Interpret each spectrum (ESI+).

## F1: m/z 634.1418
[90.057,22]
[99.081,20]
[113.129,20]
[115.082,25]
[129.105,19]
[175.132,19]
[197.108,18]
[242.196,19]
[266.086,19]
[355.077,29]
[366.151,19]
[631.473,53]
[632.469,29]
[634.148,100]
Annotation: Best ion formula, uncertain: C27H30NaO16+. The selected precursor is its M+1 isotope peak. RT = 8.3 min

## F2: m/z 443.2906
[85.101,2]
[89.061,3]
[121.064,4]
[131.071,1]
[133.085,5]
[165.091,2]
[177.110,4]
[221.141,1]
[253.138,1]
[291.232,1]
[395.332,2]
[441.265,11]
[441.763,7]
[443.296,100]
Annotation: Low-mass fragments fit 89.061 C4H9O2+, 85.101 C6H13+. Commonly read as 89.061 (polyethylene glycol unit), though other structures fit. RT = 6.4 min

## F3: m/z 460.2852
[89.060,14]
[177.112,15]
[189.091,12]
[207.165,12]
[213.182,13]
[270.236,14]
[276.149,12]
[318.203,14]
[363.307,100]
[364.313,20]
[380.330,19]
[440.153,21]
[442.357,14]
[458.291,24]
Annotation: Losses from the precursor: SO3 to 380.330. Low-mass fragments fit 89.060 C4H9O2+. RT = 6.2 min

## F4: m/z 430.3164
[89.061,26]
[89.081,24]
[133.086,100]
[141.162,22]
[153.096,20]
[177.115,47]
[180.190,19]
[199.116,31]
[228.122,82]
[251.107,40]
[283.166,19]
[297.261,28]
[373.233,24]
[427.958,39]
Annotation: Low-mass fragments fit 141.162 C10H21+, 89.061 C4H9O2+. Commonly read as 89.061 (polyethylene glycol unit), though other structures fit. RT = 7.8 min

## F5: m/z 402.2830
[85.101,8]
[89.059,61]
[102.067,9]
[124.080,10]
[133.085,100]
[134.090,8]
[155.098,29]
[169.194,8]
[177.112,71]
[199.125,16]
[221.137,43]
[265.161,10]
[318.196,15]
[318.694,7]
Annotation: Low-mass fragments fit 169.194 C12H25+, 89.059 C4H9O2+, 85.101 C6H13+. Commonly read as 89.059 (polyethylene glycol unit), though other structures fit. RT = 6.6 min

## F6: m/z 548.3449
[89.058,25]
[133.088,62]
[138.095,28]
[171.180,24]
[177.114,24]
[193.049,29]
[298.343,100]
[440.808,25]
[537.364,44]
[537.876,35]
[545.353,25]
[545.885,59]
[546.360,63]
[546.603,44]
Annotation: Low-mass fragments fit 89.058 C4H9O2+. Commonly read as 89.058 (polyethylene glycol unit), though other structures fit. RT = 7.1 min

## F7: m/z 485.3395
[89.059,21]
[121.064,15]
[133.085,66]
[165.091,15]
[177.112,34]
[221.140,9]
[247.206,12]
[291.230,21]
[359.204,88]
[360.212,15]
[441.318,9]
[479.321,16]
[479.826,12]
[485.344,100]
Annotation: Low-mass fragments fit 89.059 C4H9O2+. Commonly read as 89.059 (polyethylene glycol unit), though other structures fit. RT = 6.5 min

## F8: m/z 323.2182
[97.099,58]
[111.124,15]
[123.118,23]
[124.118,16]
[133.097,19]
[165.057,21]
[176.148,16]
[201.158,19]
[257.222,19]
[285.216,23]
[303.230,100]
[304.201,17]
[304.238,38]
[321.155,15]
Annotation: Low-mass fragments fit 123.118 C9H15+, 97.099 C7H13+. RT = 5.6 min

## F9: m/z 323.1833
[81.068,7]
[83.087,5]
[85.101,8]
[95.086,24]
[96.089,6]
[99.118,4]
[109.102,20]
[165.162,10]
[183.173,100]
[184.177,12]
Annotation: Low-mass fragments fit 109.102 C8H13+, 95.086 C7H11+, 85.101 C6H13+. Candidate ion formulas, none certain: C16H28NaO5+ (score 0.09, explains 67%). RT = 5.4 min

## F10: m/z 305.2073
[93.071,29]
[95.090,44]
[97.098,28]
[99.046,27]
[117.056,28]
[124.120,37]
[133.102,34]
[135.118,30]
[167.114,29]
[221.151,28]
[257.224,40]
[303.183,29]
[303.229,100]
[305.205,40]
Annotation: Low-mass fragments fit 135.118 C10H15+, 99.046 C5H7O2+, 93.071 C7H9+. RT = 5.6 min

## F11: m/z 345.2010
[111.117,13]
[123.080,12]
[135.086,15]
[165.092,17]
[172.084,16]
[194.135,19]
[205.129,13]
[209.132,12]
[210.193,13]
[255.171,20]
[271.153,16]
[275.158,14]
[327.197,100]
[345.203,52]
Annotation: Low-mass fragments fit 111.117 C8H15+. RT = 5.5 min

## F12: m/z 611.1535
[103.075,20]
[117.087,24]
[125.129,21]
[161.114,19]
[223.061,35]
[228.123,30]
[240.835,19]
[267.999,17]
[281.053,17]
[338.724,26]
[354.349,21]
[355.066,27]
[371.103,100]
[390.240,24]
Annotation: Best ion formula, uncertain: C27H31O16+. This ion alone may not settle the call. Much of the strong signal is not assigned to this ion. RT = 8.3 min

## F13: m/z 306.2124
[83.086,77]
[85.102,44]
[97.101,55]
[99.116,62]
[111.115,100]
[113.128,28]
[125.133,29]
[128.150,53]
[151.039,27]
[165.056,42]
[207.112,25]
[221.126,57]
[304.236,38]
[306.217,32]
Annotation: Low-mass fragments fit 125.133 C9H17+, 111.115 C8H15+, 99.116 C7H15+, 97.101 C7H13+, 85.102 C6H13+, 83.086 C6H11+. RT = 5.5 min

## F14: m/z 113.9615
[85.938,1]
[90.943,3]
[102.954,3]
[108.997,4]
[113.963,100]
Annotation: Reads as inorganic or metal-containing ion. A better scan would help confirm this. RT = 10.0 min

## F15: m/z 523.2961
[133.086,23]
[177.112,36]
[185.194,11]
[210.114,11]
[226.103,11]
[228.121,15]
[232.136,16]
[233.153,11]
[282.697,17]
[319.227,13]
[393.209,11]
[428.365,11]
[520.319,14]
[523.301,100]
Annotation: Best ion formula, uncertain: C30H44NaO6+. This ion alone may not settle the call. RT = 5.9 min

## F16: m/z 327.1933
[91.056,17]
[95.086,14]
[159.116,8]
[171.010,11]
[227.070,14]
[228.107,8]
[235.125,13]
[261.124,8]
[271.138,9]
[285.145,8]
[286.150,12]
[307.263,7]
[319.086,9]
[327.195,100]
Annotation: Losses from the precursor: C3H6 to 285.145. Low-mass fragments fit 95.086 C7H11+. RT = 6.1 min

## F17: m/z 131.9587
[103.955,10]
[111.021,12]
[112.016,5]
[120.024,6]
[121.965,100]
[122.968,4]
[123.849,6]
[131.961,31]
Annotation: Reads as inorganic or metal-containing ion. A better scan would help confirm this. RT = 9.9 min

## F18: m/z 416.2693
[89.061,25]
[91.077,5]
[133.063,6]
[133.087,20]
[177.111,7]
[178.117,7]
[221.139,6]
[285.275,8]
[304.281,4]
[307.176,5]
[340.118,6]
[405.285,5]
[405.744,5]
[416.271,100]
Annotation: Low-mass fragments fit 91.077 C4H11O2+, 89.061 C4H9O2+. Commonly read as 89.061 (polyethylene glycol unit), though other structures fit. RT = 7.2 min

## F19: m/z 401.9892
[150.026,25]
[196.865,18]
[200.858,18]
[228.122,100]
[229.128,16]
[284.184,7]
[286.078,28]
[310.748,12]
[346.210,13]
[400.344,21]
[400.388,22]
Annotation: Candidate ion formulas, none certain: C14H16BrF2KNO3+ (score 1.00, explains 36%). The first would be C14H16BrF2NO3 as [M+K]+. Under C14H16BrF2KNO3+: fragments: 228.122 C12H16F2NO+, 196.865 CBrFKO3+. RT = 9.8 min

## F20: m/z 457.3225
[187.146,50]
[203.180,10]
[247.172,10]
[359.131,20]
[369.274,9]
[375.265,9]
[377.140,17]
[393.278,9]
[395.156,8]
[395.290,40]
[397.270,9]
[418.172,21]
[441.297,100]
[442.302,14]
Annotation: Candidate ion formulas, none certain: C24H45N2O6+ (score 0.11, explains 72%). RT = 5.5 min

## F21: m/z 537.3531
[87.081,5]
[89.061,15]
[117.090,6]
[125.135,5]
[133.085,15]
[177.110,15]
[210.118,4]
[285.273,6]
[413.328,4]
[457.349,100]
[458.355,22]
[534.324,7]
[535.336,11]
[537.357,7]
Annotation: Low-mass fragments fit 89.061 C4H9O2+. Candidate ion formulas, none certain: C29H49N2O7+ (score 0.09, explains 86%). RT = 7.1 min

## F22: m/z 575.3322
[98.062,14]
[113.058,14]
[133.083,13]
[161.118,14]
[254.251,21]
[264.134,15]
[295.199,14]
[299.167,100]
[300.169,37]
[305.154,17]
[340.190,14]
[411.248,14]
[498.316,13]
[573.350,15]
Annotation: Low-mass fragments fit 98.062 C5H8NO+. RT = 5.5 min

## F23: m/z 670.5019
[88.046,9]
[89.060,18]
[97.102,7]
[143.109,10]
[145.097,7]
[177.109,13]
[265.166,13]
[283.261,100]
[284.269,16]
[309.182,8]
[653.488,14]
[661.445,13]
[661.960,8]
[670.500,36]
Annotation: Low-mass fragments fit 97.102 C7H13+, 89.060 C4H9O2+. Commonly read as 89.060 (polyethylene glycol unit), though other structures fit. RT = 7.6 min

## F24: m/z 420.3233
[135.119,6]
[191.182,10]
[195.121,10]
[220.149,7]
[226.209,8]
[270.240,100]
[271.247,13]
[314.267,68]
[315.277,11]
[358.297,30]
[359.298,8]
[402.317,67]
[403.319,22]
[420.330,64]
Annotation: Candidate ion formulas, none certain: C22H47NO4P+ (score 0.11, explains 65%). RT = 5.3 min

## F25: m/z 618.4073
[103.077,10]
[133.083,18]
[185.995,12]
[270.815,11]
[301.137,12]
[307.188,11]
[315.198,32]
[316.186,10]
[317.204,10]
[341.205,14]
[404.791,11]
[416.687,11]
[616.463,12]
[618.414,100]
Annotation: Not annotated. RT = 5.7 min

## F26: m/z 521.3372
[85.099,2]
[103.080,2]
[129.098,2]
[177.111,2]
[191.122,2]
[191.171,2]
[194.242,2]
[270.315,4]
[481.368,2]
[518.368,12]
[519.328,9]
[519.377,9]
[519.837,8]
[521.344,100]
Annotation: Low-mass fragments fit 85.099 C6H13+. RT = 6.8 min

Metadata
Sample origin: Homo sapiens
Acquired on: maXis
Preparation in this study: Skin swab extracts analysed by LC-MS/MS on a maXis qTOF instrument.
Material: skin swab extract
Project: skin swabs
MassIVE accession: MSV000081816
